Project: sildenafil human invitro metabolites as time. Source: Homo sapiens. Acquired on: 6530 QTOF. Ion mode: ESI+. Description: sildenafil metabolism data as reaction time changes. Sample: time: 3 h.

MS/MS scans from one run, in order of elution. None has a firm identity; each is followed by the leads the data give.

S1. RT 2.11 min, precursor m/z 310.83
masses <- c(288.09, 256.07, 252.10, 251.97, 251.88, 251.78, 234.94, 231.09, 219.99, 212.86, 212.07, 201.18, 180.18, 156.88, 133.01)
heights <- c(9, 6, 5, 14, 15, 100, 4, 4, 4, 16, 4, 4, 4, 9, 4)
Likely inorganic or metal-containing ion. (p = 0.65)

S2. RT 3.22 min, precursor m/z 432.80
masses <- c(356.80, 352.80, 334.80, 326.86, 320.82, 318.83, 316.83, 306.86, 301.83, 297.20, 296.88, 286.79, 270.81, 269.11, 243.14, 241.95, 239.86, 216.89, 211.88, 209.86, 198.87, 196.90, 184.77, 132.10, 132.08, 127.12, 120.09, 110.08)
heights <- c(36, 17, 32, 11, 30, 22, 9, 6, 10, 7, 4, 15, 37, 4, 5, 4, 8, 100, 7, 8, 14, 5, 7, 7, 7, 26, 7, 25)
Likely inorganic or metal-containing ion. (p = 0.65)

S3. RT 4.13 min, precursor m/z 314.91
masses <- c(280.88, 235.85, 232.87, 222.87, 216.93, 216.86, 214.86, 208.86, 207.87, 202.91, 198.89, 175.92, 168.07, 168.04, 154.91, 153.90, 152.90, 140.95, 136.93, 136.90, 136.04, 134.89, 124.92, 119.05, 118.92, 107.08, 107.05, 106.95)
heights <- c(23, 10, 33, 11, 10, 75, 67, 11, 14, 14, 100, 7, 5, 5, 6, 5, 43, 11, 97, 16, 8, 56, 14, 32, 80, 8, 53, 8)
Likely inorganic or metal-containing ion. (p = 0.65)

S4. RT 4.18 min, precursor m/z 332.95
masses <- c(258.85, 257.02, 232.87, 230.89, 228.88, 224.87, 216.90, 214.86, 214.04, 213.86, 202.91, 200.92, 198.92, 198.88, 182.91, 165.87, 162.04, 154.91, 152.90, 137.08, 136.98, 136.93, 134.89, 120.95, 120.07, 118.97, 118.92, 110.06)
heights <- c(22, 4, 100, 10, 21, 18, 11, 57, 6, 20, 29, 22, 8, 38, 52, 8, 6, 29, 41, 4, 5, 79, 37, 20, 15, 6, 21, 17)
Likely inorganic or metal-containing ion. (p = 0.65)

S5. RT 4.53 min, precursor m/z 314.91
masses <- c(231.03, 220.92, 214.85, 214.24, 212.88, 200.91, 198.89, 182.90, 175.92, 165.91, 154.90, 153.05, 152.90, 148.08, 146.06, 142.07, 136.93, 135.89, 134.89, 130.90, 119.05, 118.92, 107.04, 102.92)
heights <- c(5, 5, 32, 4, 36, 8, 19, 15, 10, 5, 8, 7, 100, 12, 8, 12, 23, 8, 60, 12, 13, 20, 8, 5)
Likely inorganic or metal-containing ion. (p = 0.65)

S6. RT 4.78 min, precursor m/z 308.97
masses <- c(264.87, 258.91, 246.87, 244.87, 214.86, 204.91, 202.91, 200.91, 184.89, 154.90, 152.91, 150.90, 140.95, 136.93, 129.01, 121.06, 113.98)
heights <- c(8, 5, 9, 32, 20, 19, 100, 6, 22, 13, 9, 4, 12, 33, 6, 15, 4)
Likely inorganic or metal-containing ion. (p = 0.65)

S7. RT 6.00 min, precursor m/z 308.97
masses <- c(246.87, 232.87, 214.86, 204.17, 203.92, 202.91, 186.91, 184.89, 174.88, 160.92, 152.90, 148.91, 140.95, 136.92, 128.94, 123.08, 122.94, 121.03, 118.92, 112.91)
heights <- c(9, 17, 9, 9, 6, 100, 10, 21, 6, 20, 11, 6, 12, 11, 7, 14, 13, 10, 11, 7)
Likely inorganic or metal-containing ion. (p = 0.65)

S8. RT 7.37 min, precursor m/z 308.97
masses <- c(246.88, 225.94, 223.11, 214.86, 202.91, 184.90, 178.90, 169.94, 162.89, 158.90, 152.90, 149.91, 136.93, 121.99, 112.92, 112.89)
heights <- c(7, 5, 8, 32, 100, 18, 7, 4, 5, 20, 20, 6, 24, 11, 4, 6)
Likely inorganic or metal-containing ion. (p = 0.65)

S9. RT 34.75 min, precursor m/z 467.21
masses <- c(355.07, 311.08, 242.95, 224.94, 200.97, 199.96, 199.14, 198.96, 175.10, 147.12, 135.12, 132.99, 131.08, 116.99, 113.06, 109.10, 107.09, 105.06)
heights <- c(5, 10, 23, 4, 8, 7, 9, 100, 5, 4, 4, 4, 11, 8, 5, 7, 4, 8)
Ion formula probably C25H32NaO7+. Another ion of the same compound would help confirm this.

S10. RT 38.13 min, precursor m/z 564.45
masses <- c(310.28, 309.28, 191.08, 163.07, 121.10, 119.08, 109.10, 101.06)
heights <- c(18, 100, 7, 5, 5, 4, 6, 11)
Ion formula probably C30H62NO8+. A better scan would help confirm this.

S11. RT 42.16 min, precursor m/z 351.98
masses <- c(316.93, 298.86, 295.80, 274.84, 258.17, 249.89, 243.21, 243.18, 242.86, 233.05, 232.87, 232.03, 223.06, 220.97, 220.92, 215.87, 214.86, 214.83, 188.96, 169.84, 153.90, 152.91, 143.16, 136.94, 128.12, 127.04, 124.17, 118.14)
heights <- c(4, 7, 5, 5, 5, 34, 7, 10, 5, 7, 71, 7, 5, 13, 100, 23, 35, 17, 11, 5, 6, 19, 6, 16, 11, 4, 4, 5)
Likely inorganic or metal-containing ion. (p = 0.65)
